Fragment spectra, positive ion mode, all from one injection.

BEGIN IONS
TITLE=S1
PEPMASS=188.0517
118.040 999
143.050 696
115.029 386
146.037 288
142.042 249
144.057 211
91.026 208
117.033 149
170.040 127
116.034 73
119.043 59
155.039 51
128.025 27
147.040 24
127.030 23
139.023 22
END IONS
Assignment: Neutral losses: H2O to 170.040. It comes off at 0.8 min.

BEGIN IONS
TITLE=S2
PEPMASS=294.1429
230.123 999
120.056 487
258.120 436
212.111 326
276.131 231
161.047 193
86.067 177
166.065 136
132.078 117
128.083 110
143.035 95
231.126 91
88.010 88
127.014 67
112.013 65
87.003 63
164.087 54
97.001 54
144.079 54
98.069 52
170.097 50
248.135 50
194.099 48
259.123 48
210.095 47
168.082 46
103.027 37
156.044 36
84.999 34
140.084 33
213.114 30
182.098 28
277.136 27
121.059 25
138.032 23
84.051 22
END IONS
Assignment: Neutral losses: H2O to 276.131. It comes off at 0.4 min.

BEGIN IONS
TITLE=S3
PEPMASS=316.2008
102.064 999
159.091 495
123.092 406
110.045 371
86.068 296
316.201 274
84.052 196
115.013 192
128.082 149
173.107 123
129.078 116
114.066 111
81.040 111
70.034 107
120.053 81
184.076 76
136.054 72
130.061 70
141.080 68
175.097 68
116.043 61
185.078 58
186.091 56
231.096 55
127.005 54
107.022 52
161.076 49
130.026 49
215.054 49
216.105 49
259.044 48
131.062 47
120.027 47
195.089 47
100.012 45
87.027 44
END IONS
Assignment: Small ions: 173.107 C11H13N2+, 159.091 C10H11N2+, 123.092 C7H11N2+, 114.066 C4H8N3O+. Often a marker: 159.091 (tryptophan immonium); isomers are possible. It comes off at 2.3 min.

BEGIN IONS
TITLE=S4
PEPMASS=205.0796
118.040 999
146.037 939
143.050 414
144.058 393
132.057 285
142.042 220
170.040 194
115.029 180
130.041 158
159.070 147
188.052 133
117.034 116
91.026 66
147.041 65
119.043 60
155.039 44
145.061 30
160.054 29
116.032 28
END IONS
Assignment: Neutral losses: NH3 to 188.052. It comes off at 0.7 min.

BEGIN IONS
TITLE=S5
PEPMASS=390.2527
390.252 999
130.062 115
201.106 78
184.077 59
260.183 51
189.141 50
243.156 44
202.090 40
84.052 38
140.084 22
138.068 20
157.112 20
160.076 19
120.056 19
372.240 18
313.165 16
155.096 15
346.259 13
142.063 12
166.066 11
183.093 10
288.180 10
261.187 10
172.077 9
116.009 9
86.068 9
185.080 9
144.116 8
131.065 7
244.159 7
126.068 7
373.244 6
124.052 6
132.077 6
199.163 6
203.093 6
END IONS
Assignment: Neutral losses: H2O to 372.240. Small ions: 166.066 C12H8N+. It comes off at 0.5 min.

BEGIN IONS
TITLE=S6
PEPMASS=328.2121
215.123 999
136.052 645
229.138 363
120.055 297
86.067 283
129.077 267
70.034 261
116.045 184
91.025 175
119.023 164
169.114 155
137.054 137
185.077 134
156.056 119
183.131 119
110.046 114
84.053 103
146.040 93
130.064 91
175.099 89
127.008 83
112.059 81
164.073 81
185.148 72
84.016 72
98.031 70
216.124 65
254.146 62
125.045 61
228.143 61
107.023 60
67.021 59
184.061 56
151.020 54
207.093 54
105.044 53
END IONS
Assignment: Small ions: 120.055 C6H6N3+. It comes off at 2.5 min.

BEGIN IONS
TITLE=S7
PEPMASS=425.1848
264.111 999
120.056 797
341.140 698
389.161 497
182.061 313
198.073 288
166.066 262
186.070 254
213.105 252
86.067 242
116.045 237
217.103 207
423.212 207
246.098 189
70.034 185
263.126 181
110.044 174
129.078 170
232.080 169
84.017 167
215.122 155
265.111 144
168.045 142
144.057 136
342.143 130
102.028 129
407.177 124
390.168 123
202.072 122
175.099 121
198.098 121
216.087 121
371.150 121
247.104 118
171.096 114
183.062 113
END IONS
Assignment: Neutral losses: 2 H2O to 389.161. Small ions: 166.066 C12H8N+, 120.056 C6H6N3+. It comes off at 2.3 min.

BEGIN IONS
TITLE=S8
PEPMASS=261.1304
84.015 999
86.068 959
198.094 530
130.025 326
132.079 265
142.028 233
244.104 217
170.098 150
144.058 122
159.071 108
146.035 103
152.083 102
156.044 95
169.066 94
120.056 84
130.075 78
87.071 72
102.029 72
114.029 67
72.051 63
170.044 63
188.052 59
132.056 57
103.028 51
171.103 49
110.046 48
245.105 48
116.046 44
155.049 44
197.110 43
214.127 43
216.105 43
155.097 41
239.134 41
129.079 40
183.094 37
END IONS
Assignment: Neutral losses: NH3 to 244.104. Small ions: 120.056 C6H6N3+. It comes off at 0.9 min.

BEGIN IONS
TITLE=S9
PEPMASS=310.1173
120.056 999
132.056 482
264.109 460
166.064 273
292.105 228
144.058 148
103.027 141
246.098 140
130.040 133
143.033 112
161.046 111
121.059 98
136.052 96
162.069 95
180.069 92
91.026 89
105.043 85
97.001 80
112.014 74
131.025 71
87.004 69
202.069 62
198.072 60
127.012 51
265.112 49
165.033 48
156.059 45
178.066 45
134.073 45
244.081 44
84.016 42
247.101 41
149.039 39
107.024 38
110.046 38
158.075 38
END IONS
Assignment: Neutral losses: H2O to 292.105. Small ions: 120.056 C6H6N3+. It comes off at 0.5 min.

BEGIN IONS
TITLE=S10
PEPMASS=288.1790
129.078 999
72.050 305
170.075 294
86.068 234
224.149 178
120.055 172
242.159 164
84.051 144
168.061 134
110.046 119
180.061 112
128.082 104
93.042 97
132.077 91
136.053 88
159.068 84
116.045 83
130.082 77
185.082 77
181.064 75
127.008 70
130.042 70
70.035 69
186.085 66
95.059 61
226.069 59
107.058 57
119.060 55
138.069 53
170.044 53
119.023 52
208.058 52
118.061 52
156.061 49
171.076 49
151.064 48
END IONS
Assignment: Small ions: 120.055 C6H6N3+, 119.060 C7H7N2+. It comes off at 2.4 min.

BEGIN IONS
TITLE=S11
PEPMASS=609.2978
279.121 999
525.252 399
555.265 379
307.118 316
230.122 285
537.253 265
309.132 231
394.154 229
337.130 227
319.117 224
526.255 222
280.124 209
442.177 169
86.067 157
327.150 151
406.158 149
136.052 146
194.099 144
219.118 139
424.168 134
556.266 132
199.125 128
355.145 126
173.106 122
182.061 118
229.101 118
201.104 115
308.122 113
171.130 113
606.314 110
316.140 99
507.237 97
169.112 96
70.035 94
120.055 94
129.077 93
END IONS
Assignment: Neutral losses: 3 H2O to 555.265. Small ions: 120.055 C6H6N3+. It comes off at 2.6 min.

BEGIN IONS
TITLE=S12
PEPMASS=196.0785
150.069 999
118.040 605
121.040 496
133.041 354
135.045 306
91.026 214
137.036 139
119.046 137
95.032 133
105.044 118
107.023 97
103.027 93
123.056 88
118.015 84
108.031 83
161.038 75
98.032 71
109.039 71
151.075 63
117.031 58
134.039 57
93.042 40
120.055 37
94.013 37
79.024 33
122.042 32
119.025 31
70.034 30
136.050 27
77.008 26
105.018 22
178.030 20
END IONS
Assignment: Not annotated. It comes off at 0.9 min.

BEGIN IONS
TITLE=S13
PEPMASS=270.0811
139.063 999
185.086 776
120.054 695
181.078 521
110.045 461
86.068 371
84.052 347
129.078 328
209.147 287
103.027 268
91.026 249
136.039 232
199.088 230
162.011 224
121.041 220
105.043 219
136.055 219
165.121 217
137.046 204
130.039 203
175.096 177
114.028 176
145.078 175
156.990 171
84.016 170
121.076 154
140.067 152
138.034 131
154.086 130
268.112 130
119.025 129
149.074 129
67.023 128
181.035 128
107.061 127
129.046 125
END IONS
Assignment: Not annotated. It comes off at 2.5 min.

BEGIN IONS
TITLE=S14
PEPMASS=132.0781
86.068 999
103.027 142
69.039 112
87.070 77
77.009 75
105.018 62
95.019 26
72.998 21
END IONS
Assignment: Likely formula C4H9N3O2 ([M+H]+, ion C4H10N3O2+). Much of the strong signal is not assigned to this ion. It comes off at 0.4 min.

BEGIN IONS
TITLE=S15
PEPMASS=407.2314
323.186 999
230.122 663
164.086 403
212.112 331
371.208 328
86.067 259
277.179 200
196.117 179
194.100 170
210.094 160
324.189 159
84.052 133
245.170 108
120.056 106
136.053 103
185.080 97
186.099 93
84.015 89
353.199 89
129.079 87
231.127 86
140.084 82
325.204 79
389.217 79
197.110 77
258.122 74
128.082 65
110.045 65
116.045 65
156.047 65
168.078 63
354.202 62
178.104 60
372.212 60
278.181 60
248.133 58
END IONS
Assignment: Neutral losses: 2 H2O to 371.208. It comes off at 2.4 min.

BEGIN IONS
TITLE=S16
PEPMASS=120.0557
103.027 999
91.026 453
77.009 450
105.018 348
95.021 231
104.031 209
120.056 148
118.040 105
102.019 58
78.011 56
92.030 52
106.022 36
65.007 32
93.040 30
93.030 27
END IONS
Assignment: No annotation. It comes off at 0.5 min.

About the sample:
Study organism: Several mushrooms species
Instrument: impact HD
Setting: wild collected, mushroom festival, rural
Extract: methanol
Material: mushroom fruiting body tissue
Project: Mount Pisgah Mushrooms 2019 Samples
Repository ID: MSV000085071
